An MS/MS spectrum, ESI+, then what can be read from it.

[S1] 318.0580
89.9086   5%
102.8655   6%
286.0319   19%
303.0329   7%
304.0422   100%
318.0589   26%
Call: Ion formula probably C13H13NNaO7+. Another ion of the same compound would help confirm this. It comes off at 5.0 min.

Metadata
Source given for the study: environmental samples
Mass spectrometer: Q Exactive
Preparation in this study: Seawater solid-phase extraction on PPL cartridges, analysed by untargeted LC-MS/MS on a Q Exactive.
Material: coastal sea water DOM
Extract: PPL solid-phase extraction
Study: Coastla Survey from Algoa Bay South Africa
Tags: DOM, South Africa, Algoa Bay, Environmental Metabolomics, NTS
